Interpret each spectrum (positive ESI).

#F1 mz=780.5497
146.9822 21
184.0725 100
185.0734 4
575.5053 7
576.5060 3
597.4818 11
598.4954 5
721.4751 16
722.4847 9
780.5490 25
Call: Best ion formula, uncertain: C42H80NNaO8P+. Class: Glycerophospholipids. Confidence 0.62. Retention time: 7.8 min.
Peak assignments: 146.9822 C2H5NaO4P+; 721.4751 C39H71NaO8P+ loss of C3H9N; 780.5490 precursor

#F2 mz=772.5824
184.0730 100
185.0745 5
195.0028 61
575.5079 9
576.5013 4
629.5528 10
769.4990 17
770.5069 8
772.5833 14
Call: Best ion formula, uncertain: C43H83NO8P+. Confidence 0.67. Retention time: 10.5 min.
Peak assignments: 184.0730 C5H15NO4P+; 629.5528 C41H73O4+; 772.5833 precursor

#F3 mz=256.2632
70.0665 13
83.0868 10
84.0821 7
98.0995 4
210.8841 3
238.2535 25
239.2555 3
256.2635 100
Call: Best ion formula, uncertain: C16H34NO+. Possibly formed in the source. Retention time: 9.3 min.

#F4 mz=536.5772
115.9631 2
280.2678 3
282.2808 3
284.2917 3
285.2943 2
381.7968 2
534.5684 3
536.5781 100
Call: Best ion formula, uncertain: C36H74NO+. A better scan would help confirm this. Retention time: 11.6 min.

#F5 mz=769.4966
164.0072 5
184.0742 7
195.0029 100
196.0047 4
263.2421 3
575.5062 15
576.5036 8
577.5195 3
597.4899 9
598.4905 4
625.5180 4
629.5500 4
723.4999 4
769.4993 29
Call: Ion C40H75NaO10P+, likely [M+Na]+ of C40H75O10P; structure open. Class: Glycerophospholipids. Confidence 0.84. Retention time: 9.7 min.
Peak assignments: 195.0029 C3H9NaO6P+; 575.5062 C37H67O4+; 597.4899 C39H65O4+; 769.4993 precursor

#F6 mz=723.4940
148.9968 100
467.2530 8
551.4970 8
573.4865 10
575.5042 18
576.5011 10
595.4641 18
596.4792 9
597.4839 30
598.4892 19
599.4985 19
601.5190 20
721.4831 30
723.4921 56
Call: Tentatively CCCCCC=CCC=CCCCCCCCC(=O)OCC(COP(=O)(O)OCC)OC(=O)CCCCCCCCCCCCCCC or a related isomer (C39H73O8P, [M+Na]+). Class: Glycerophospholipids. Another ion of the same compound would help confirm this. Confidence 0.52. Retention time: 10.6 min.
Peak assignments: 148.9968 C2H7NaO4P+; 467.2530 C23H41NaO6P+; 575.5042 C37H67O4+; 599.4985 C37H68NaO4+; 601.5190 C37H70NaO4+; 723.4921 precursor

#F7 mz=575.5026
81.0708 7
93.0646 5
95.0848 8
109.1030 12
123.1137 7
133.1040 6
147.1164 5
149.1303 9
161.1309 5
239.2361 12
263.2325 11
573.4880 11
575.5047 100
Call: Best ion formula, uncertain: C37H67O4+. A better scan would help confirm this. Retention time: 9.8 min.

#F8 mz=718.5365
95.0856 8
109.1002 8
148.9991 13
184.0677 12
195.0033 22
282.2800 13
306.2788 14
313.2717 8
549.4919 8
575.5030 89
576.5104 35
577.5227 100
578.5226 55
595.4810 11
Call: The ion is C39H77NO8P+. Retention time: 9.0 min.

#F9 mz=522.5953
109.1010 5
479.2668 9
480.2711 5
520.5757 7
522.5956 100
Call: Best ion formula, uncertain: C36H76N+. A better scan would help confirm this. Retention time: 9.3 min.

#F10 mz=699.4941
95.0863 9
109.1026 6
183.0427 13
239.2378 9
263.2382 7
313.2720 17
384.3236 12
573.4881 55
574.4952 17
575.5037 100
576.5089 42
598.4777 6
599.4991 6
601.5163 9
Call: Tentatively CCC=CCC=CCC=CCCCCCCCC(=O)OC(COC(=O)CCCCCCCCCCCCCCC)COP(=O)(O)OCC or a related isomer (C39H71O8P, [M+H]+). Confidence 0.64. Retention time: 9.6 min.
Peak assignments: 95.0863 C7H11+; 239.2378 C16H31O+; 263.2382 C18H31O+; 313.2720 C19H37O3+; 573.4881 C37H65O4+; 574.4952 C37H66O4+•; 575.5037 C37H67O4+; 601.5163 C39H69O4+ loss of H3PO4
Possible structures for C39H71O8P [M+H]+ (probability): CCC=CCC=CCC=CCCCCCCCC(=O)OC(COC(=O)CCCCCCCCCCCCCCC)COP(=O)(O)OCC, p=64%; not listed, p=36%

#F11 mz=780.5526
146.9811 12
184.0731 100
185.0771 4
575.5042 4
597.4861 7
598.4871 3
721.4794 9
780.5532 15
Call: Best ion formula, uncertain: C42H80NNaO8P+. Confidence 0.62. Retention time: 8.4 min.
Peak assignments: 146.9811 C2H5NaO4P+; 721.4794 C39H71NaO8P+ loss of C3H9N; 780.5532 precursor

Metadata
Acquired on: maXis
Study design: Global FoodOmics survey of fruit and vegetable metabolomes from many different foods, extracted with ethanol and profiled by untargeted LC-MS/MS. Each food item is a separate sample, with blanks and a standard mix as controls.
Run type: blank
Method: C18 RP-UHPLC positive maXis
Title: GFOP - Food - Plate16 fruit/veg
Keywords: Global FoodOmics, GFOP, food, fruit, vegetable, metabolome
